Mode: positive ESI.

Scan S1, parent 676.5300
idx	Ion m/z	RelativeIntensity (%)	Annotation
1	55.0549	3
2	57.0341	42	C3H5O+
3	57.0705	100	C4H9+
4	67.0547	6	C5H7+
5	69.0703	9	C5H9+
6	71.0860	91	C5H11+
7	81.0704	10	C6H9+
8	83.0858	8	C6H11+
9	85.1014	76	C6H13+
10	95.0854	11	C7H11+
11	97.1013	8	C7H13+
12	99.1171	6	C7H15+
13	121.1014	7
14	135.1171	6	C10H15+
15	184.0736	26	C5H15NO4P+
16	280.2634	9	C18H34NO+
17	311.2575	17	C19H35O3+
18	312.2614	22
19	364.2633	5
20	365.2657	8
21	447.3472	9
22	535.5096	91	C35H67O3+ loss of C2H8NO4P
23	536.5085	10
Interpretation: Ion formula probably C37H75NO7P+. This scan alone may not settle the call. tR 463 s.

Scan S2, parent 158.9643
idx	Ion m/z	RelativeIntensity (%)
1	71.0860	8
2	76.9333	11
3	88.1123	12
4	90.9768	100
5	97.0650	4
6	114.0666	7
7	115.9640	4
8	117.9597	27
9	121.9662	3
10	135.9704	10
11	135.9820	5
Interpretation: Likely inorganic or metal-containing ion. tR 462 s.

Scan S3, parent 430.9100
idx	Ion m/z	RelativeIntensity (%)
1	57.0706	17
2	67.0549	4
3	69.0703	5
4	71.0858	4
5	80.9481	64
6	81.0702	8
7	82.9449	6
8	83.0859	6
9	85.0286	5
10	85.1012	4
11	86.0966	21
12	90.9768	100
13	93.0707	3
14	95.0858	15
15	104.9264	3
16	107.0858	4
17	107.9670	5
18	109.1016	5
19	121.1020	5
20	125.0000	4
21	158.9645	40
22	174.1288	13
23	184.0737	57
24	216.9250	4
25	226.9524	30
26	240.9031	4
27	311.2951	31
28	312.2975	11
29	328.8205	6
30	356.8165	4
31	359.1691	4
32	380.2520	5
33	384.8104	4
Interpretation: By mass alone: 174.1288 C12H16N+, 95.0858 C7H11+, 86.0966 C5H12N+, 83.0859 C6H11+, 81.0702 C6H9+, 57.0706 C4H9+. tR 463 s.

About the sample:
Species: Homo sapiens
Acquired on: Q Exactive
Study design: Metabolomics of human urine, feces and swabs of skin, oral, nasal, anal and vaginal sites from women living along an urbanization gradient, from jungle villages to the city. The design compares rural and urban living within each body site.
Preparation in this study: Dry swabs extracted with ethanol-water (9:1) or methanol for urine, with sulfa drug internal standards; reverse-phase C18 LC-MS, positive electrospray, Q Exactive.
This injection: extract: ethanol-water (9:1); material: nasal cavity; clinical group: healthy; method: C18 positive ESI, Q Exactive
Study: Amerindians UrbanizationGradient
Keywords: feces, urine, skin, urban
